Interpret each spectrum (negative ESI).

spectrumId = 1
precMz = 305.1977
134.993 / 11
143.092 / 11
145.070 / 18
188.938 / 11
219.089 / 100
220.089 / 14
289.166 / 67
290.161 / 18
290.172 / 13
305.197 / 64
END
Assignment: Best ion formula, uncertain: C15H29O6-. A better scan would help confirm this. Retention 512 s.

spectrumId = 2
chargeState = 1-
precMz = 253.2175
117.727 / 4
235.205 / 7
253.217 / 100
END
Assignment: Ion formula C16H29O2-; adduct and structure open. A better scan would help confirm this. Retention 501 s.

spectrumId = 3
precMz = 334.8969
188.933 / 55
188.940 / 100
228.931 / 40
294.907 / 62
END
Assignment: Reads as inorganic or metal-containing ion. Confidence 0.80. Retention 31 s.

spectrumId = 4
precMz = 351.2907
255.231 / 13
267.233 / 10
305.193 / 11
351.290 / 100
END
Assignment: Ion formula C22H39O3-; adduct and structure open. A better scan would help confirm this. Retention 527 s.

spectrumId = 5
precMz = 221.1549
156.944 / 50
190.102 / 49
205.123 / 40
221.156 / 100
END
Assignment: Ion formula C14H21O2-; adduct and structure open. A better scan would help confirm this. Retention 325 s.

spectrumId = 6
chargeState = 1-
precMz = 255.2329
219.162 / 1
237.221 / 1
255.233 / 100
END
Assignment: Ion formula C16H31O2-; adduct and structure open. A better scan would help confirm this. Retention 537 s.

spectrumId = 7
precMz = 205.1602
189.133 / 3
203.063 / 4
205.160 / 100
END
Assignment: Ion formula C14H21O-; adduct and structure open. A better scan would help confirm this. Retention 495 s.

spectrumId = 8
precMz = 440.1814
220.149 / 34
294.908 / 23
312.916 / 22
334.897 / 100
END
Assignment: Best ion formula, uncertain: C22H23N7NaO2-. Another ion of the same compound would help confirm this. Some main peaks are unassigned, so the spectrum may be mixed. Retention 329 s.

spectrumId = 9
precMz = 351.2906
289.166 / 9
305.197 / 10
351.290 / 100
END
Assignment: Best ion formula, uncertain: C22H39O3-. A better scan would help confirm this. Retention 526 s.

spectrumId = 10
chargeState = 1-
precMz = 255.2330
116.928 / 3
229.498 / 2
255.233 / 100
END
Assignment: Ion formula C16H31O2-; adduct and structure open. A better scan would help confirm this. Retention 522 s.

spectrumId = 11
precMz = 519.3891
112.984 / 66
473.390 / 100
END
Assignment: Best ion formula, uncertain: C28H55O8-. A better scan would help confirm this. Retention 533 s.

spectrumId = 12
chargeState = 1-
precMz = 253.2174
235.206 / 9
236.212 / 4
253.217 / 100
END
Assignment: Ion formula C16H29O2-; adduct and structure open. Retention 499 s.

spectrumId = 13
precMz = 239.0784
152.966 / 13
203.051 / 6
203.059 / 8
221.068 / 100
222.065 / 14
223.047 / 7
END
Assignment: Losses from the precursor: H2O to 221.068. Tentative formulas, best first: C9H11N4O4-, score 0.63. The first would be C9H12N4O4 as [M-H]-. Under C9H11N4O4-: main product ions: 223.047 C8H7N4O4-, 221.068 C9H9N4O3-, 203.059 C9H7N4O2-. Retention 319 s.

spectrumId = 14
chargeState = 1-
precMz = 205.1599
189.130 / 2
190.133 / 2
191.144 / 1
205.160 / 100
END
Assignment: Ion formula C14H21O-; adduct and structure open. A better scan would help confirm this. Retention 499 s.

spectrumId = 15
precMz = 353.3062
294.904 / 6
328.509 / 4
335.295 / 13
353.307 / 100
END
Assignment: Ion formula C22H41O3-; adduct and structure open. Confidence 0.98. Retention 512 s.
Peaks:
  335.295 = C22H39O2- (loss of H2O)
  353.307 = C22H41O3- (precursor)

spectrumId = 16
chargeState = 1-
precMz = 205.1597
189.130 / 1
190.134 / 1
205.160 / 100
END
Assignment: Ion formula C14H21O-; adduct and structure open. A better scan would help confirm this. Retention 496 s.

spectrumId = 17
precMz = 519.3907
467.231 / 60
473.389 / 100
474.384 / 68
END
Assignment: Best ion formula, uncertain: C28H55O8-. A better scan would help confirm this. Some main peaks are unassigned, so the spectrum may be mixed. Retention 538 s.

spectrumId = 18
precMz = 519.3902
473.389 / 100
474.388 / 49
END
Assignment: Ion formula C28H55O8-; adduct and structure open. A better scan would help confirm this. Retention 536 s.

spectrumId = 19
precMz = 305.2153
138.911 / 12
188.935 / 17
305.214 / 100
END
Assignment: Best ion formula, uncertain: C16H33O3S-. Another ion of the same compound would help confirm this. Retention 418 s.

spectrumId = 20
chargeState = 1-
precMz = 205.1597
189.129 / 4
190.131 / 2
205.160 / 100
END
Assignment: [M-H]- of C14H22O; best candidate, uncertain: 2,4-di-tert-Butylphenol, CC(C)(C)c1ccc(O)c(C(C)(C)C)c1. Class: Benzene and substituted derivatives. Confidence 0.54. Retention 497 s.
Chance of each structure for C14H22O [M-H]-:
  0.54 2,4-di-tert-Butylphenol, CC(C)(C)c1ccc(O)c(C(C)(C)C)c1
  0.09 2,6-Di-tert-butylphenol, CC(C)(C)c1cccc(C(C)(C)C)c1O
  0.06 2,5-Di-tert-butylphenol, CC(C)(C)c1ccc(C(C)(C)C)c(O)c1
  0.31 other
Peaks:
  189.129 = C13H17O- (loss of CH4)
  205.160 = C14H21O- (precursor)

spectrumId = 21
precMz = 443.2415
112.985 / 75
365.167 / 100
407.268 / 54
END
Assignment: Best ion formula, uncertain: C24H40ClO3S-. Another ion of the same compound would help confirm this. Some main peaks are unassigned, so the spectrum may be mixed. Retention 533 s.

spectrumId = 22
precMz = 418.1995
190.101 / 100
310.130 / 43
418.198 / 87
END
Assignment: C22H24N7O2-; most likely C22H25N7O2 as [M-H]-. No structure assigned. A better scan would help confirm this. Confidence 0.71. Retention 320 s.
Chance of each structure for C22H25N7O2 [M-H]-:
  0.28 Cn1cc(-c2[nH]c3cc(NC(=O)C(N)C4CCCCC4)cc4c3c2C=NNC4=O)cn1
  0.72 other
Peaks:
  190.101 = C12H14O2-•
  310.130 = C16H16N5O2- (loss of C6H8N2)
  418.198 = C22H24N7O2- (precursor)

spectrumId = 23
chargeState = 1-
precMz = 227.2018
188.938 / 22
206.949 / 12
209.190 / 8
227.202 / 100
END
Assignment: Ion formula C14H27O2-; adduct and structure open. Retention 480 s.

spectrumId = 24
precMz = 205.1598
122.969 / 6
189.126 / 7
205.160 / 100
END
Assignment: Ion formula C14H21O-; adduct and structure open. A better scan would help confirm this. Retention 478 s.

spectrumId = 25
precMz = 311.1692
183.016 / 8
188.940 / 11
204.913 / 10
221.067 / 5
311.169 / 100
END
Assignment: Ion formula C17H27O3S-; adduct and structure open. A better scan would help confirm this. Retention 414 s.

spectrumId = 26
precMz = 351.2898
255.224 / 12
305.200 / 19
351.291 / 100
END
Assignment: Ion formula C22H39O3-; adduct and structure open. A better scan would help confirm this. Retention 529 s.

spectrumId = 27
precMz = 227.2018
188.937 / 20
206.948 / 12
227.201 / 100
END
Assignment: Best ion formula, uncertain: C14H27O2-. Retention 482 s.

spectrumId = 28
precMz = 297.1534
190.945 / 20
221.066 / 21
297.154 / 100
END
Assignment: Best ion formula, uncertain: C16H25O3S-. A better scan would help confirm this. Retention 399 s.

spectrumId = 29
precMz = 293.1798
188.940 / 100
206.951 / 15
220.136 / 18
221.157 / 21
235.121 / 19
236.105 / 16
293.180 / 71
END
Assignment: Ion formula C14H29O4S-; adduct and structure open. A better scan would help confirm this. Some main peaks are unassigned, so the spectrum may be mixed. Retention 432 s.

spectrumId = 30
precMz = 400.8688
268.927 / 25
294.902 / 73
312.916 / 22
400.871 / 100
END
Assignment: Reads as inorganic or metal-containing ion. A better scan would help confirm this. Confidence 0.78. Retention 31 s.

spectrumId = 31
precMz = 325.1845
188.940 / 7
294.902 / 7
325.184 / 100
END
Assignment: Best ion formula, uncertain: C18H29O3S-. A better scan would help confirm this. Retention 430 s.

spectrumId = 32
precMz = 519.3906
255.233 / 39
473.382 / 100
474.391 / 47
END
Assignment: Ion formula C28H55O8-; adduct and structure open. Retention 539 s.

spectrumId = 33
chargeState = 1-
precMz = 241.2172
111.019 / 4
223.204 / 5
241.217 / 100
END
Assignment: Ion formula C15H29O2-; adduct and structure open. A better scan would help confirm this. Retention 508 s.

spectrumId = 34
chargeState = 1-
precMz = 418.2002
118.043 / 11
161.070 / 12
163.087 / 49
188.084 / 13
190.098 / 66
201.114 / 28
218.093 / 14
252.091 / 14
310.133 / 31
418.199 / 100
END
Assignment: Best ion formula, uncertain: C22H24N7O2-. Confidence 0.83. Retention 327 s.
Peaks:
  118.043 = C8H6O-•
  161.070 = C7H7N5-•
  163.087 = C9H11N2O-
  188.084 = C12H12O2-•
  190.098 = C10H12N3O-
  201.114 = C11H13N4-
  218.093 = C11H12N3O2-
  252.091 = C15H12N2O2-•
  418.199 = C22H24N7O2- (precursor)

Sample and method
Mass spectrometer: Bruker timsTOF
This injection: run type: blank
Dataset: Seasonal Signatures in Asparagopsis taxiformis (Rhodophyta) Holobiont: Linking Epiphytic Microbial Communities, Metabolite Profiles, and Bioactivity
